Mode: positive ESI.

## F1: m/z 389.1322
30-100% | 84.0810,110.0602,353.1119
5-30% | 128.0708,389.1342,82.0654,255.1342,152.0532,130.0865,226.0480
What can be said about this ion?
C12H26N2O10P+; most likely C12H25N2O10P as [M+H]+. No structure assigned. Retention time: 1.1 min.
Chance of each structure for C12H25N2O10P [M+H]+: 0.39 Fructoselysine 6-phosphate, NC(CCCCNCC(=O)C(O)C(O)C(O)COP(=O)(O)O)C(=O)O | 0.12 Glucoselysine-6-phosphate, NC(CCCCNC1C(O)OC(COP(=O)(O)O)C(O)C1O)C(=O)O | 0.05 NCCCCC(NCC(=O)C(OP(=O)(O)O)C(O)C(O)CO)C(=O)O | 0.04 NC(CCCC(N)C1(CO)OC(CO)C(O)C1OP(=O)(O)O)C(=O)O | 0.40 other
Annotated peaks: 82.0654 = C5H8N+ | 84.0810 = C5H10N+ | 110.0602 = C6H8NO+ | 128.0708 = C6H10NO2+ | 130.0865 = C6H12NO2+ | 226.0480 = C6H13NO6P+ | 353.1119 = C12H22N2O8P+ (loss of 2 H2O) | 389.1342 = C12H26N2O10P+ precursor

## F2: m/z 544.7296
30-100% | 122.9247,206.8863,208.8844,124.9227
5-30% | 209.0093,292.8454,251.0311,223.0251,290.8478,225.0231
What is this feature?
Reads as inorganic or metal-containing ion. Retention time: 1.0 min.

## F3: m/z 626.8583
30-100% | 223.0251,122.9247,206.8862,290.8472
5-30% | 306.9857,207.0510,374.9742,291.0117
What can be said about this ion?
Reads as inorganic or metal-containing ion. Retention time: 1.0 min.

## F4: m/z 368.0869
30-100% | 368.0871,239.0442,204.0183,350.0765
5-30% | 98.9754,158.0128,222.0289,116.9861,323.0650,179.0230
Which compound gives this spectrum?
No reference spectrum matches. Candidate ion formulas, none certain: C14H20NNaO7P+ (score 0.55, explains 94%). If right, neutral C14H20NO7P, [M+Na]+. Assuming C14H20NNaO7P+: main product ions: 350.0765 C14H18NNaO6P+, 323.0650 C13H17NaO6P+, 239.0442 C9H13NaO4P+, 222.0289 C8H10NNaO3P+. Precursor loses H2O to 350.0765, CH3NO to 323.0650, C5H7NO3 to 239.0442, C6H10O4 to 222.0289. Retention time: 1.4 min.

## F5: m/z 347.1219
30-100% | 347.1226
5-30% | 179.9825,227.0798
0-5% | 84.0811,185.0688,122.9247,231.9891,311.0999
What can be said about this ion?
Tentative composition C15H20N2NaO6+. Retention time: 1.0 min.

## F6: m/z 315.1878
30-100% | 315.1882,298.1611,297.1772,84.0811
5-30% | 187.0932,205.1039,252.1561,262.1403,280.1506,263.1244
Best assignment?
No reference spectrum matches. Formula: undetermined. Precursor loses NH3 to 298.1611, H2O to 297.1772, H2O + NH3 to 280.1506. Low-mass fragments fit 84.0811 C5H10N+. Retention time: 0.9 min.

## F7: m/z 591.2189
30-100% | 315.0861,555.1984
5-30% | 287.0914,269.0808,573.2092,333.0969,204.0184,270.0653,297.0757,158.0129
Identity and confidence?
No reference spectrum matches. Candidate ion formulas, none certain: C31H36NaO10+ (score 0.56, explains 97%). If right, neutral C31H36O10, [M+Na]+. Assuming C31H36NaO10+: assigned ions: 573.2092 C31H34NaO9+, 333.0969 C17H17O7+, 315.0861 C17H15O6+, 297.0757 C17H13O5+, 287.0914 C16H15O5+, 269.0808 C16H13O4+. Precursor loses H2O to 573.2092, 2 H2O to 555.1984. Retention time: 1.4 min.

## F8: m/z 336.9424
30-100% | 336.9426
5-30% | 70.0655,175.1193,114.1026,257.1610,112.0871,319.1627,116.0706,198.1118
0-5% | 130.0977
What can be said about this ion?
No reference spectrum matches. Formula: undetermined. Low-mass fragments fit 130.0977 C5H12N3O+, 116.0706 C5H10NO2+, 114.1026 C5H12N3+, 112.0871 C5H10N3+, 70.0655 C4H8N+. Retention time: 1.0 min.

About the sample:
Sample origin: Penicillium
Acquired on: Q Exactive
This injection: method: Scherzo column, positive ESI, Q Exactive; extract: methanol-water (1:1); material: fungal Mycelia; time: 24 h
Study: Tomato Endophyte Positive Mode
Keywords: Tomato, Endophyte
